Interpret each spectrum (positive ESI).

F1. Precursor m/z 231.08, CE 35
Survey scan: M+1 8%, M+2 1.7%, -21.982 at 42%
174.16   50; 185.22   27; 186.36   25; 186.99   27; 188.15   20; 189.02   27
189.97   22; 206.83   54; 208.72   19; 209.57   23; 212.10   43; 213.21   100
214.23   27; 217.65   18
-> Ion formula probably C14H15OS+. The call may need more than this one scan. Observed at 9.4 min.

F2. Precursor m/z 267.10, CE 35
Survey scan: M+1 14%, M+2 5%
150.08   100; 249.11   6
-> Ion formula probably C12H15N2O5+. The call may need more than this one scan. Observed at 12.9 min.

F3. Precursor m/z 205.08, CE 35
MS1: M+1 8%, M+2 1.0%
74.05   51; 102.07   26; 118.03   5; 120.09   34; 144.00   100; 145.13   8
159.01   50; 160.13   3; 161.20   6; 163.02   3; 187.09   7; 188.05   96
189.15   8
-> Ion formula probably C7H13N2O5+. The call may need more than this one scan. Observed at 8.7 min.

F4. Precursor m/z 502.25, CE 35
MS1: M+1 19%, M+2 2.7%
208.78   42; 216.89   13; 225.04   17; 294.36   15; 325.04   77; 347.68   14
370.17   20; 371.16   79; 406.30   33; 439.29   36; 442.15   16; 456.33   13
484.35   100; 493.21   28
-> Ion formula probably C21H36N5O9+. The call may need more than this one scan. Observed at 12.0 min.

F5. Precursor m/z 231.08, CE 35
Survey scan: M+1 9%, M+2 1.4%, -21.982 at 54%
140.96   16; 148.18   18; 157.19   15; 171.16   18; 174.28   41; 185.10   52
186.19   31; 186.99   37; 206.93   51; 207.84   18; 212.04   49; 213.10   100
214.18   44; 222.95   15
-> Ion formula probably C14H15OS+. The call may need more than this one scan. Observed at 9.9 min.

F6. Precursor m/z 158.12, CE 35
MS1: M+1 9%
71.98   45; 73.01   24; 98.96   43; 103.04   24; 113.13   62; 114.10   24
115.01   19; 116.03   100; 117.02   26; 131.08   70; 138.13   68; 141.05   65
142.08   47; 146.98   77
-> Ion formula probably C8H16NO2+. The call may need more than this one scan. Observed at 7.4 min.

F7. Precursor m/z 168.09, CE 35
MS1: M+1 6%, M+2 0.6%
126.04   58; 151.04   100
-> Ion formula probably C6H10N5O+. The call may need more than this one scan. Observed at 13.1 min.

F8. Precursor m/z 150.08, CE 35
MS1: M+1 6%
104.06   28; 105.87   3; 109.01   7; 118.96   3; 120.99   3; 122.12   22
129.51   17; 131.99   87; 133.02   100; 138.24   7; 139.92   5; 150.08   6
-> Ion formula probably C6H8N5+. The call may need more than this one scan. Observed at 9.7 min.

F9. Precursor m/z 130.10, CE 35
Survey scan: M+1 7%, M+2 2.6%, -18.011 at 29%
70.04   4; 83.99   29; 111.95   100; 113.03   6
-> Ion formula probably C5H12N3O+. The call may need more than this one scan. Observed at 9.5 min.

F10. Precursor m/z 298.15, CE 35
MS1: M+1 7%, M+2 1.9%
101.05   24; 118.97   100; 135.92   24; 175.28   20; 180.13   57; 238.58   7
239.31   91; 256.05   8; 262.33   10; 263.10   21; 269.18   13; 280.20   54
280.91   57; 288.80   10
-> Ion formula probably C11H24NO8+. The call may need more than this one scan. Observed at 13.5 min.

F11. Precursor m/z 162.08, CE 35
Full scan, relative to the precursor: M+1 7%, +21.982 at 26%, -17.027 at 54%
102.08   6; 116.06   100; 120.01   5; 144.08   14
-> Ion formula probably C6H12NO4+. The call may need more than this one scan. Observed at 9.2 min.

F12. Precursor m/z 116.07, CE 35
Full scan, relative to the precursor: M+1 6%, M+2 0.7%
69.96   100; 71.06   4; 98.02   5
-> Ion formula probably C5H10NO2+. The call may need more than this one scan. Observed at 6.6 min.

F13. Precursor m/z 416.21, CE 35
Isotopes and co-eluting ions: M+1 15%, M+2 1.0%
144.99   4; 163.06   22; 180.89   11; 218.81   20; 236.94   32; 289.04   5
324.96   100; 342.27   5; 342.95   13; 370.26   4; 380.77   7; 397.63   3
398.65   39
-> Ion formula probably C17H30N5O7+. The call may need more than this one scan. Observed at 14.7 min.

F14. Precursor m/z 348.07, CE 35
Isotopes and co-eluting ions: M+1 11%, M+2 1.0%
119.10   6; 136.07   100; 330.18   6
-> [M+H]+ of C10H14N5O7P; a weak lead is adenosine 5'-monophosphate, Nc1ncnc2c1ncn2C1OC(COP(=O)(O)O)C(O)C1O or something close to it. The call may need more than this one scan. Observed at 9.8 min.
Ranked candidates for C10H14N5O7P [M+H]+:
- adenosine 5'-monophosphate, Nc1ncnc2c1ncn2C1OC(COP(=O)(O)O)C(O)C1O, p=41%
- 3'-AMP, Nc1ncnc2c1ncn2C1OC(CO)C(OP(=O)(O)O)C1O, p=3%
- 2'-Adenylic acid, Nc1ncnc2c1ncn2C1OC(CO)C(O)C1OP(=O)(O)O, p=3%
- none of these, p=53%

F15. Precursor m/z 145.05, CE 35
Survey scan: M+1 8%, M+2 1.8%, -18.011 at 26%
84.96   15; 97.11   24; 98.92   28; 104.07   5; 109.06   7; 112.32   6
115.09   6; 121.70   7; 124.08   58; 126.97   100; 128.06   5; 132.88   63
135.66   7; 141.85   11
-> Ion formula probably C6H9O4+. The call may need more than this one scan. Observed at 12.1 min.

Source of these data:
Listed for the study as a whole: Medicago truncatula, blank sample
Acquired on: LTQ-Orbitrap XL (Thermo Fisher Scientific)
This injection: treatment: 34S-labeled; cultivar: Jemalong A17; tissue: shoot
Project: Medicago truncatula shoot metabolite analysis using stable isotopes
